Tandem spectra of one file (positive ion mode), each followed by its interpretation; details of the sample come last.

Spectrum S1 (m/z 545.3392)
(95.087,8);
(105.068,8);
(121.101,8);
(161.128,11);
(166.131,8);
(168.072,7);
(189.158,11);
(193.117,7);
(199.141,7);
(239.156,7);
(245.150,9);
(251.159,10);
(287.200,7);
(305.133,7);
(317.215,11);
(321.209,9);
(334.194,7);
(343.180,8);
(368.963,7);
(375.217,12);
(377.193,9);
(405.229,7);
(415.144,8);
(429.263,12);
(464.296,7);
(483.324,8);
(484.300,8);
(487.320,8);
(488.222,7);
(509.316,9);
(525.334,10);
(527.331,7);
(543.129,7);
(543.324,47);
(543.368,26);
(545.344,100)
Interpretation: Losses from the precursor: H2O to 527.331, HF to 525.334, 2 H2O to 509.316. Fragments with one fitting formula: 121.101 C9H13+, 95.087 C7H11+. No formula scored well. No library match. Elutes at 356 s.

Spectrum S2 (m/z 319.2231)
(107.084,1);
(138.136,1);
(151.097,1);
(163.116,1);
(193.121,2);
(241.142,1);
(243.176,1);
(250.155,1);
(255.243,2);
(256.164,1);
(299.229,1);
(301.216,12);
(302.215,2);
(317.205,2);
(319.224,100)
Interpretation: Likely formula C18H32O3 ([M+Na]+, ion C18H32NaO3+). This scan alone may not settle the call. Elutes at 356 s.
Annotated peaks: m/z 301.216 C18H30NaO2+ (loss of H2O); m/z 319.224 precursor

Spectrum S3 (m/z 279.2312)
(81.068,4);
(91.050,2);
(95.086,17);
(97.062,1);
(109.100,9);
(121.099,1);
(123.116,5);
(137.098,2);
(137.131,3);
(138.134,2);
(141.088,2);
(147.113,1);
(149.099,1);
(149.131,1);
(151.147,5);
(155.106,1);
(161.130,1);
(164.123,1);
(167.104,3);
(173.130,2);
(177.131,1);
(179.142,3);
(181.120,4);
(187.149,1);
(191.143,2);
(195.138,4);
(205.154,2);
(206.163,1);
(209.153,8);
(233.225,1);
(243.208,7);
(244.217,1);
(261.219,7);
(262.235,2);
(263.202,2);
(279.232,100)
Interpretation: Composition C18H31O2+; not identified further. Class: Fatty Acyls. Elutes at 354 s.
Annotated peaks: m/z 95.086 C7H11+ (loss of C11H20O2); m/z 109.100 C8H13+ (loss of C10H18O2); m/z 123.116 C9H15+ (loss of C9H16O2); m/z 137.131 C10H17+ (loss of C8H14O2); m/z 151.147 C11H19+ (loss of C7H12O2); m/z 155.106 C9H15O2+ (loss of C9H16); m/z 179.142 C12H19O+ (loss of C6H12O); m/z 191.143 C13H19O+ (loss of C5H12O); m/z 195.138 C12H19O2+ (loss of C6H12); m/z 209.153 C13H21O2+ (loss of C5H10); m/z 233.225 C17H29+ (loss of CH2O2); m/z 261.219 C18H29O+ (loss of H2O); m/z 279.232 precursor

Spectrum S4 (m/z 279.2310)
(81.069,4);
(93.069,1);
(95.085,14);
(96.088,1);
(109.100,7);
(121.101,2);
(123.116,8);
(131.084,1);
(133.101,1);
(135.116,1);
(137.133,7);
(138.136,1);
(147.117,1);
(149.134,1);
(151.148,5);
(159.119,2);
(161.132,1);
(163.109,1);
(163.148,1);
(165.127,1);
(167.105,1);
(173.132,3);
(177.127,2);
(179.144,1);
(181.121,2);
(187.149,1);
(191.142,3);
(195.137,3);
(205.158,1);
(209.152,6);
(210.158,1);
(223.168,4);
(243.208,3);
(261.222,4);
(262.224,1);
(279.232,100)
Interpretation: Probably FA 18:3, C18H30O2, as [M+H]+. Elutes at 355 s.
Annotated peaks: m/z 81.069 C6H9+ (loss of C12H22O2); m/z 93.069 C7H9+ (loss of C11H22O2); m/z 95.085 C7H11+ (loss of C11H20O2); m/z 109.100 C8H13+ (loss of C10H18O2); m/z 121.101 C9H13+ (loss of C9H18O2); m/z 123.116 C9H15+ (loss of C9H16O2); m/z 133.101 C10H13+ (loss of C8H18O2); m/z 135.116 C10H15+ (loss of C8H16O2); m/z 137.133 C10H17+ (loss of C8H14O2); m/z 147.117 C11H15+ (loss of C7H16O2); m/z 151.148 C11H19+ (loss of C7H12O2); m/z 161.132 C12H17+ (loss of C6H14O2); m/z 163.148 C12H19+ (loss of C6H12O2); m/z 165.127 C11H17O+ (loss of C7H14O); m/z 167.105 C10H15O2+ (loss of C8H16); m/z 177.127 C12H17O+ (loss of C6H14O); m/z 179.144 C12H19O+ (loss of C6H12O); m/z 181.121 C11H17O2+ (loss of C7H14); m/z 191.142 C13H19O+ (loss of C5H12O); m/z 195.137 C12H19O2+ (loss of C6H12); m/z 205.158 C14H21O+ (loss of C4H10O); m/z 209.152 C13H21O2+ (loss of C5H10); m/z 223.168 C14H23O2+ (loss of C4H8); m/z 261.222 C18H29O+ (loss of H2O); m/z 279.232 precursor

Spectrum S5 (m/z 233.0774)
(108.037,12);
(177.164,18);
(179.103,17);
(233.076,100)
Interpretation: Ion formula probably C11H14NaO4+. This scan alone may not settle the call. Elutes at 355 s.

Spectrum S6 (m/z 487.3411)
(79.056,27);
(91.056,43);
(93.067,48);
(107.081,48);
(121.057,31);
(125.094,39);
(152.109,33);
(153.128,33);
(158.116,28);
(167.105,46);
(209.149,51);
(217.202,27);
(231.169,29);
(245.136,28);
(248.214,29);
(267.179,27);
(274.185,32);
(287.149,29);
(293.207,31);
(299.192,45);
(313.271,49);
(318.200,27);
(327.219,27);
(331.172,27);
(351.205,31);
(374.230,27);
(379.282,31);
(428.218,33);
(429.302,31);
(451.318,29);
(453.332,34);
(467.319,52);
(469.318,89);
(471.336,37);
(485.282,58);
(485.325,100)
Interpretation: Losses from the precursor: 2 H2O to 451.318. Fragments with one fitting formula: 107.081 C3H11N2O2+. No formula scored well. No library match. Elutes at 353 s.

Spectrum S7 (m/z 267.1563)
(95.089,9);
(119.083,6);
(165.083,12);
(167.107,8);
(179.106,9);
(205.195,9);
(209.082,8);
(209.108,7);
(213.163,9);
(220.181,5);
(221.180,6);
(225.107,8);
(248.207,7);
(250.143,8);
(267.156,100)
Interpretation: Ion formula probably C15H23O4+. This scan alone may not settle the call. Elutes at 355 s.

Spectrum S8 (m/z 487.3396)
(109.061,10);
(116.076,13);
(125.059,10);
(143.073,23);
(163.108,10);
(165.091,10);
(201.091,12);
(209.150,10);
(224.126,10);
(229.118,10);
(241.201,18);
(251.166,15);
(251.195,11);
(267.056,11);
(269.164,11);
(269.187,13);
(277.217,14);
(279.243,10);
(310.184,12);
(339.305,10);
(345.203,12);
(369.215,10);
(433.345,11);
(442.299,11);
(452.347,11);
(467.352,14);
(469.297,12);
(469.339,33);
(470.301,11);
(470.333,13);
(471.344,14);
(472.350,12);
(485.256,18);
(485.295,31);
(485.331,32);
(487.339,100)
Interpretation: Ion formula probably C30H47O5+. Much of the strong signal is not assigned to this ion. Elutes at 350 s.

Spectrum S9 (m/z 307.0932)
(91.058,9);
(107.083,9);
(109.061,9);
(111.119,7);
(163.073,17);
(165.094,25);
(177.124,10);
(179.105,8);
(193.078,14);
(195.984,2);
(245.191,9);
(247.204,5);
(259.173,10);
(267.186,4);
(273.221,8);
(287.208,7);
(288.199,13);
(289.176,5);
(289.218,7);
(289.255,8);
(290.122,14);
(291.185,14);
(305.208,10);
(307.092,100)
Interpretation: Ion formula probably C17H16NaO4+. This scan alone may not settle the call. Elutes at 352 s.

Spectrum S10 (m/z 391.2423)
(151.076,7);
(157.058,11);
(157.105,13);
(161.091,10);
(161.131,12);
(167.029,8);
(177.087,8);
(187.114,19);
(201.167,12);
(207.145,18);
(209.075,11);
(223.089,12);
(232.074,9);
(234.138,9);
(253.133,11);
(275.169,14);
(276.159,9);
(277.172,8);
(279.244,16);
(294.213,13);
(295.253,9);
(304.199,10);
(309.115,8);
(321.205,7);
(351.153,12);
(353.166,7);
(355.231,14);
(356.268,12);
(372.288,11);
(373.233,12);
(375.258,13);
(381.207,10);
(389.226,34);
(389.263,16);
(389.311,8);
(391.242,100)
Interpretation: Ion formula probably C21H36NaO5+. Another ion of the same compound would help confirm this. Much of the strong signal is not assigned to this ion. Elutes at 349 s.

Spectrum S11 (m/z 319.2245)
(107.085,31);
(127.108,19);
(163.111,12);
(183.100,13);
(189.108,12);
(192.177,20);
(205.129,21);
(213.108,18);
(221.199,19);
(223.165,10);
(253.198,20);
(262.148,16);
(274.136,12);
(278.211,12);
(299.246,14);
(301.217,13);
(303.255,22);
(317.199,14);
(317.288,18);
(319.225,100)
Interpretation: Ion formula probably C20H31O3+. This scan alone may not settle the call. Much of the strong signal is not assigned to this ion. Elutes at 353 s.

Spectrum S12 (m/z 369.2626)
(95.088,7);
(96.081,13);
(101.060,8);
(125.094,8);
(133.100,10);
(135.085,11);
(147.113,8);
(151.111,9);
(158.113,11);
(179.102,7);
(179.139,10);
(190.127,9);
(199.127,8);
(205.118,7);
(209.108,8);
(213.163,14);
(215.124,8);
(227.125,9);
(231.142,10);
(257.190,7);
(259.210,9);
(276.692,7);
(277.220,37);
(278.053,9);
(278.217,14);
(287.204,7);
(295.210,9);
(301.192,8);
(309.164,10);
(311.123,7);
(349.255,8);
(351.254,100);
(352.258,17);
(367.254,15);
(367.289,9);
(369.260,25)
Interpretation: Likely formula C21H36O5 ([M+H]+, ion C21H37O5+). Elutes at 349 s.

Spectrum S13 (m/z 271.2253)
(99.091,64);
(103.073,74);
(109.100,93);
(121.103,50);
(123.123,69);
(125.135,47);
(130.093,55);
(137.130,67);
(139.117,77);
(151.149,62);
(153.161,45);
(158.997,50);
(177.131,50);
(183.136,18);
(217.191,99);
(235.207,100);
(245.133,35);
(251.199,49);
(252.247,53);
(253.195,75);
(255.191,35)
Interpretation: Fragments with one fitting formula: 151.149 C11H19+. No formula scored well. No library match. Elutes at 353 s.

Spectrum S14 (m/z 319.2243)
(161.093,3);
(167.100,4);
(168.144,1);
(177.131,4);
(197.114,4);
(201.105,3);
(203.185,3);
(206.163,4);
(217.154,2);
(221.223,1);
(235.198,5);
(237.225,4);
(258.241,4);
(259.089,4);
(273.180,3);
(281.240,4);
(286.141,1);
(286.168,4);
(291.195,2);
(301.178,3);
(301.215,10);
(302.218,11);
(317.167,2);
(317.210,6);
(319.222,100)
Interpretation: Losses from the precursor: H2O to 301.215, C2H4 to 291.195. No formula scored well. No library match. Elutes at 354 s.

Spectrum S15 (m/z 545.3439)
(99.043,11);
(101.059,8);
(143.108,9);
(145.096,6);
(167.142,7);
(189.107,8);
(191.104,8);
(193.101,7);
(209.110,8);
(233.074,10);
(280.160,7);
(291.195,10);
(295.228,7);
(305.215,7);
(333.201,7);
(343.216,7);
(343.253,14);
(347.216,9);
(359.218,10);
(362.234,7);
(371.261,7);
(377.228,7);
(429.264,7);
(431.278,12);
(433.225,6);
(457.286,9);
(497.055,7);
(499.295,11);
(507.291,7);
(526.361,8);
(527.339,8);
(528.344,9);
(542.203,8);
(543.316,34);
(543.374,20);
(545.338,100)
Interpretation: Fragments with one fitting formula: 145.096 C6H13N2O2+. No formula scored well. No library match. Elutes at 349 s.

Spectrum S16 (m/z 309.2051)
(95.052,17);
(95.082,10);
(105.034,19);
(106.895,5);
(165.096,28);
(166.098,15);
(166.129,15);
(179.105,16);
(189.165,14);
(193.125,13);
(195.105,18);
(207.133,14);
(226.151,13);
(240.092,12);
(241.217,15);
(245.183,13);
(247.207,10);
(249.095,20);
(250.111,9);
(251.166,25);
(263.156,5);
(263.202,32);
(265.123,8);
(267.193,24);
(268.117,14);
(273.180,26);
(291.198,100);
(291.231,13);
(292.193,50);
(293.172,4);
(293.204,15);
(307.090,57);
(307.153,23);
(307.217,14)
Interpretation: Composition C18H29O4+; not identified further. Elutes at 352 s.

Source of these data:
Acquired on: maXis
Run type: blank
Data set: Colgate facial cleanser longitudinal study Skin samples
